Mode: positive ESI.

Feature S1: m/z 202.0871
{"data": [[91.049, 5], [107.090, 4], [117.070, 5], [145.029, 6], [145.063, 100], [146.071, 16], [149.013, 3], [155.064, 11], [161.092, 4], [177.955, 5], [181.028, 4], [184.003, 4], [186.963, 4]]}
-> Ion formula C12H12NO2+; adduct and structure open. This scan alone may not settle the call. Estimated probability 0.93. Observed at 4.2 min.
Peak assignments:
  117.070 C9H9+ (loss of C3H3NO2)
  145.029 C9H5O2+ (loss of C3H7N)
  145.063 C10H9O+ (loss of C2H3NO)

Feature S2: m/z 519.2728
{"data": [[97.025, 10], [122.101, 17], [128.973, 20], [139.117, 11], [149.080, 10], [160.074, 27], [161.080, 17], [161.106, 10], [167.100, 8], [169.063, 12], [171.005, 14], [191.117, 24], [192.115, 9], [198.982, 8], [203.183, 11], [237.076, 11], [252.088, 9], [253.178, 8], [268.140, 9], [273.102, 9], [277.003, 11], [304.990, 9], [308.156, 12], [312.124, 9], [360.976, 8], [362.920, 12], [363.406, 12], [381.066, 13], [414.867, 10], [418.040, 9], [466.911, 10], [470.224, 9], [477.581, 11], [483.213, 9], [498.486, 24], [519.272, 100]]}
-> Best ion formula, uncertain: C27H39N2O8+. This scan alone may not settle the call. Observed at 2.6 min.

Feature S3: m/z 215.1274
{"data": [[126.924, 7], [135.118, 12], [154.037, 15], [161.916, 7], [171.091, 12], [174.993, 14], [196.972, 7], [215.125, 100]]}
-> Best ion formula, uncertain: C9H20NaO4+. This ion alone may not settle the call. Observed at 1.7 min.

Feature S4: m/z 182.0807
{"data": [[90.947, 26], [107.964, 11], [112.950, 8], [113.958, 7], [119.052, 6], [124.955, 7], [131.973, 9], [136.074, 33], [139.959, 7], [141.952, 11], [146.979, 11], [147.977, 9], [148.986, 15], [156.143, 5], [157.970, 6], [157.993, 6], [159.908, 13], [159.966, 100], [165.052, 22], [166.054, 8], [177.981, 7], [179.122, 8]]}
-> Ion C9H12NO3+, likely [M+H]+ of C9H11NO3; structure open. Much of the strong signal is not assigned to this ion. Observed at 0.4 min.

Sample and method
Source: Citrus sinensis
Mass spectrometer: maXis 4G
This injection: extract: ethanol (100%); material: leaf
Project: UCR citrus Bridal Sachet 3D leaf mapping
